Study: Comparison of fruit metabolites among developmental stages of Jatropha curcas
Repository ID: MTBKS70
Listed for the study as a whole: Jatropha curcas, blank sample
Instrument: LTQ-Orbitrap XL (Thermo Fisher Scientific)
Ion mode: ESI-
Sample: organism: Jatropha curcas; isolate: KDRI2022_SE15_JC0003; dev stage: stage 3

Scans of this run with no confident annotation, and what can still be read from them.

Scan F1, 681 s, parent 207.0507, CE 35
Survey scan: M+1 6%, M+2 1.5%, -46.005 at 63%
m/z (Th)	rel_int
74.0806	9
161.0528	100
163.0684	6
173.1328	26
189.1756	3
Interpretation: Ion formula probably C11H11O2S-. Possibly formed in the source. Much of the strong signal is not assigned to this ion.

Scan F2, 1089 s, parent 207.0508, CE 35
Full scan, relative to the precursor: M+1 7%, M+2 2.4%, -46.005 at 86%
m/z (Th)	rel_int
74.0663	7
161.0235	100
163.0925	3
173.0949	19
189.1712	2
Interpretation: Ion formula probably C7H11O7-. Another ion of the same compound would help confirm this. Much of the strong signal is not assigned to this ion.

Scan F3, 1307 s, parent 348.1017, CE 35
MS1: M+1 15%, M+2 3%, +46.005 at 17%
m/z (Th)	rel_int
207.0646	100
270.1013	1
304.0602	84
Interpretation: [M-H]- of C16H19N3O4S; a weak lead is Ampicillin, CC1(C)SC2C(NC(=O)C(N)c3ccccc3)C(=O)N2C1C(=O)O or something close to it.
Ranked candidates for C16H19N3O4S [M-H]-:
- Ampicillin, CC1(C)SC2C(NC(=O)C(N)c3ccccc3)C(=O)N2C1C(=O)O (0.36)
- Penicillin T, CC1(C)SC2C(NC(=O)Cc3ccc(N)cc3)C(=O)N2C1C(=O)O (0.03)
- not listed (0.61)

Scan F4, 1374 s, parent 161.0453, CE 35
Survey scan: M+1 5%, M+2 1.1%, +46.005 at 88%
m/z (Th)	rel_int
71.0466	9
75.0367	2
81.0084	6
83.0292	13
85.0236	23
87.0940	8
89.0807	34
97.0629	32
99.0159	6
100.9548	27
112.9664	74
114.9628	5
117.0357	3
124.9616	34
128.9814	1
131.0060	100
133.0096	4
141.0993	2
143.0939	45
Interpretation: Ion formula probably C6H9O5-. A better scan would help confirm this. Much of the strong signal is not assigned to this ion.

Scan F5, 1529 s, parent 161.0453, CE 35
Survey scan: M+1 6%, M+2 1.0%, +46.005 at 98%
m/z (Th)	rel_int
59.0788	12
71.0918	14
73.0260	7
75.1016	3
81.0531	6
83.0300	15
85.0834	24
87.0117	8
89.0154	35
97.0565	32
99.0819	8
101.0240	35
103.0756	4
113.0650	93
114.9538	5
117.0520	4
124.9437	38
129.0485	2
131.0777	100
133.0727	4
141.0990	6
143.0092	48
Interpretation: Ion formula probably C6H9O5-. Much of the strong signal is not assigned to this ion.

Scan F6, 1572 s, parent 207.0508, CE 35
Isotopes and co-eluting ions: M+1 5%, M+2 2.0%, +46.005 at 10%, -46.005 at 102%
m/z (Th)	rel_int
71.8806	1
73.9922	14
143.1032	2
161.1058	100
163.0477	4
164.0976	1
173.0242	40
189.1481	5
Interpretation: Ion formula probably C7H11O7-. Another ion of the same compound would help confirm this. Much of the strong signal is not assigned to this ion.

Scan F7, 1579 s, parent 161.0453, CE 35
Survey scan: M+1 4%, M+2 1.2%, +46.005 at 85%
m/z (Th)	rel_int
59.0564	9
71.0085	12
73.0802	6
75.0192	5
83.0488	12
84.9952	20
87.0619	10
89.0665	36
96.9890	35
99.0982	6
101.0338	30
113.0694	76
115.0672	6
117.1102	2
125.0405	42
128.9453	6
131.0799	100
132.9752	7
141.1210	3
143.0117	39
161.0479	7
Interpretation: Ion formula probably C6H9O5-. A better scan would help confirm this. Much of the strong signal is not assigned to this ion.

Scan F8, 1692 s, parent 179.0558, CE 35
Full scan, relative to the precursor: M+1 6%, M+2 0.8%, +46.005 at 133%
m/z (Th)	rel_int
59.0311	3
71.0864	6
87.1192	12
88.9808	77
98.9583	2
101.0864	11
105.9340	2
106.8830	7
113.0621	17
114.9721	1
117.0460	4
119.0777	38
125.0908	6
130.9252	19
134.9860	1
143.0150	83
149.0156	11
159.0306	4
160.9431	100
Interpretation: Ion formula probably C6H11O6-. Another ion of the same compound would help confirm this. Much of the strong signal is not assigned to this ion.

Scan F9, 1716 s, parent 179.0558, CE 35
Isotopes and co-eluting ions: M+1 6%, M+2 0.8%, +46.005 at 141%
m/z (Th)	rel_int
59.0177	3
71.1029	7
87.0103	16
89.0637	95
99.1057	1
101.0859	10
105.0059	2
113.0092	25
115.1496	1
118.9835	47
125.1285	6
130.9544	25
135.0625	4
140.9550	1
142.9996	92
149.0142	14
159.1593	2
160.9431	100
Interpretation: Ion formula probably C6H11O6-. Another ion of the same compound would help confirm this. Much of the strong signal is not assigned to this ion.

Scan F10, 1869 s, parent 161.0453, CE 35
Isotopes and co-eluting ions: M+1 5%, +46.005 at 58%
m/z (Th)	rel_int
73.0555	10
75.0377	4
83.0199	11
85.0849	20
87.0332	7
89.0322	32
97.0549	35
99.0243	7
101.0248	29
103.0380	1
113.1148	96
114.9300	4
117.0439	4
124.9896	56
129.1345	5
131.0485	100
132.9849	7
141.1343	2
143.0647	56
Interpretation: Ion formula probably C6H9O5-. Another ion of the same compound would help confirm this. Much of the strong signal is not assigned to this ion.

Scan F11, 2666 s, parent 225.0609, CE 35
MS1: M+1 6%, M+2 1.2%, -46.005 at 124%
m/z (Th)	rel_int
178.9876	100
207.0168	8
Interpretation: Ion formula probably C7H13O8-. Much of the strong signal is not assigned to this ion.

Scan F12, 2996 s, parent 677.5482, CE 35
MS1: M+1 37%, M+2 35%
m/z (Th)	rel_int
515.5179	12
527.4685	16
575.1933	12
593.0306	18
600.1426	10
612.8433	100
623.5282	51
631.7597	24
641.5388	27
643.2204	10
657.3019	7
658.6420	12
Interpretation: Likely inorganic or metal-containing ion.

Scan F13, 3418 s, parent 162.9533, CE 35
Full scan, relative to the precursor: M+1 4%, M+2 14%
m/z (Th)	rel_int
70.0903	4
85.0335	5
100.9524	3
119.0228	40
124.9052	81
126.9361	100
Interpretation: Likely inorganic or metal-containing ion.
